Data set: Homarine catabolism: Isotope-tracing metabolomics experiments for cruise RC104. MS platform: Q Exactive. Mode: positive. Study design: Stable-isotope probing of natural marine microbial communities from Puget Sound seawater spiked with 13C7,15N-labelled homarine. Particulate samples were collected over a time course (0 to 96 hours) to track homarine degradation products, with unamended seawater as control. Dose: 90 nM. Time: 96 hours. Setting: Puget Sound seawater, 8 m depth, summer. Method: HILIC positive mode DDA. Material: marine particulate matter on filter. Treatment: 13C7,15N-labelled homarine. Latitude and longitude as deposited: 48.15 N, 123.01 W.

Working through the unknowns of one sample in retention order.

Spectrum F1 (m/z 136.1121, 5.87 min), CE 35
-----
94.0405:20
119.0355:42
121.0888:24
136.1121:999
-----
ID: Tentative composition C9H14N+. The spectrum may be mixed.

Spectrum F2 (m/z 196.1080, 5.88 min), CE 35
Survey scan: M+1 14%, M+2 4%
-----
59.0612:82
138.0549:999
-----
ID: Tentative composition C9H14N3O2+.
Peak formulas, by exact mass: 59.0612: C2H7N2+ | 138.0549: C7H8NO2+

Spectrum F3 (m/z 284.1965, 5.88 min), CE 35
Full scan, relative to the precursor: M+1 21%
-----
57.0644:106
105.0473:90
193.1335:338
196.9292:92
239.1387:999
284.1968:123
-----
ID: Tentative composition C14H26N3O3+. This scan alone may not settle the call.

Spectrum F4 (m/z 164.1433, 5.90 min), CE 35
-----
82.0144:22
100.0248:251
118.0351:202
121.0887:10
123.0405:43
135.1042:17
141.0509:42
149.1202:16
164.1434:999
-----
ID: Tentative composition C11H18N+. This spectrum alone may not be enough to confirm it. The spectrum may be mixed.

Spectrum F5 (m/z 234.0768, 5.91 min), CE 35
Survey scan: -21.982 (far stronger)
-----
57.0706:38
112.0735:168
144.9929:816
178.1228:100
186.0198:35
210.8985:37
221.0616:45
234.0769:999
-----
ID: [M+Na]+ of C7H17NO4S; best candidate, uncertain: C[N+](C)(CCO)CCCS(=O)(=O)[O-].
Chance of each structure for C7H17NO4S [M+Na]+: C[N+](C)(CCO)CCCS(=O)(=O)[O-] (0.54) | something else (0.46)
Peak formulas, by exact mass: 57.0706: C4H9+ | 112.0735: C4H11NNaO+ | 144.9929: C3H6NaO3S+ | 234.0769: C7H17NNaO4S+ precursor

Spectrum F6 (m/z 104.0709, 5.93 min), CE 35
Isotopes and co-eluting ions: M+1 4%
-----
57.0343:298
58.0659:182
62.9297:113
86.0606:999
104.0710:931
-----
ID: [M+H]+ of C4H9NO2, probably 3-aminoisobutanoic acid, CC(CN)C(=O)O.
Chance of each structure for C4H9NO2 [M+H]+: 3-aminoisobutanoic acid, CC(CN)C(=O)O (0.80) | something else (0.20)
Peak formulas, by exact mass: 57.0343: C3H5O+ | 58.0659: C3H8N+ | 86.0606: C4H8NO+ | 104.0710: C4H10NO2+ precursor

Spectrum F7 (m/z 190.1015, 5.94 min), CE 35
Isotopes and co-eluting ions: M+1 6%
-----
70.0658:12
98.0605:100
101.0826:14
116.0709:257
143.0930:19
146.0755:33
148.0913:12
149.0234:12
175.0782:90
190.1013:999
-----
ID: Small ions: 98.0605 C5H8NO+.

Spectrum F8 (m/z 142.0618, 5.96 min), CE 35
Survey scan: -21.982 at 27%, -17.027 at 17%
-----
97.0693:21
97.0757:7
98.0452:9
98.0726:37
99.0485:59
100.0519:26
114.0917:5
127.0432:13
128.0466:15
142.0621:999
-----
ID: Mass differences fit CO2 to 98.0726.

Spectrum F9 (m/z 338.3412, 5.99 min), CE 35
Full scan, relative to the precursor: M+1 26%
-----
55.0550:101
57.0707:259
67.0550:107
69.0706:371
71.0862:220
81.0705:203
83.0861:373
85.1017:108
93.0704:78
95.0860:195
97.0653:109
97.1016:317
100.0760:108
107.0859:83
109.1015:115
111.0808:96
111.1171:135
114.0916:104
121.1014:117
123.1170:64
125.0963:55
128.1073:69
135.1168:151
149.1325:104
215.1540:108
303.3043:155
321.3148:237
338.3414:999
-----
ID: Probably FA 22:1 amide, C22H43NO, as [M+H]+.
Peak formulas, by exact mass: 55.0550: C4H7+ | 57.0707: C4H9+ | 67.0550: C5H7+ | 69.0706: C5H9+ | 71.0862: C5H11+ | 81.0705: C6H9+ | 83.0861: C6H11+ | 85.1017: C6H13+ | 93.0704: C7H9+ | 95.0860: C7H11+ | 97.0653: C6H9O+ | 97.1016: C7H13+ | 100.0760: C5H10NO+ | 107.0859: C8H11+ | 109.1015: C8H13+ | 111.0808: C7H11O+ | 111.1171: C8H15+ | 114.0916: C6H12NO+ | 121.1014: C9H13+ | 123.1170: C9H15+ | 125.0963: C8H13O+ | 128.1073: C7H14NO+ | 135.1168: C10H15+ | 149.1325: C11H17+ | 338.3414: C22H44NO+ precursor

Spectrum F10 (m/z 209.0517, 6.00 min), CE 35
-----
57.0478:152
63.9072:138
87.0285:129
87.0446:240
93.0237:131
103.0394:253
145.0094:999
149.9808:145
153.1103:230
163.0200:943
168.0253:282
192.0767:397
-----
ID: No confident match or formula.

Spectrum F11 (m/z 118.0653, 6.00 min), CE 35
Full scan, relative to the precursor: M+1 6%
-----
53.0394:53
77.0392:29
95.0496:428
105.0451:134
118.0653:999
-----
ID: Tentative composition C8H8N+.

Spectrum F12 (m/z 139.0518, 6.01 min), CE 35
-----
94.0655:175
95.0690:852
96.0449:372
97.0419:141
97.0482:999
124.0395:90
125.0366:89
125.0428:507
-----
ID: Small ions: 124.0395 C6H6NO2+, 96.0449 C5H6NO+. The spectrum may be mixed.

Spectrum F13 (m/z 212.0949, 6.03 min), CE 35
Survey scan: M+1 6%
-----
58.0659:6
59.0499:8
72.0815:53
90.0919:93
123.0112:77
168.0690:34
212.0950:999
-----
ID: Ion formula C7H18NO4S+; adduct and structure open.
Chance of each structure for C7H17NO4S [M+H]+: C[N+](C)(CCO)CCCS(=O)(=O)[O-] (0.30) | something else (0.70)
Peak formulas, by exact mass: 58.0659: C3H8N+ | 59.0499: C3H7O+ | 72.0815: C4H10N+ | 90.0919: C4H12NO+ | 123.0112: C3H7O3S+ | 168.0690: C5H14NO3S+ | 212.0950: C7H18NO4S+ precursor

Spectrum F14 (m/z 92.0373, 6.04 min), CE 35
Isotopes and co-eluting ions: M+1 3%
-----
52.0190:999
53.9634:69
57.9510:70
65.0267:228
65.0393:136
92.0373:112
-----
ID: Mass differences fit HCN to 65.0267.

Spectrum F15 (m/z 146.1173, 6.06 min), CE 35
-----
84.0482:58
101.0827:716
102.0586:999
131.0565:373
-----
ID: Tentative composition C7H16NO2+. This spectrum alone may not be enough to confirm it. The spectrum may be mixed.
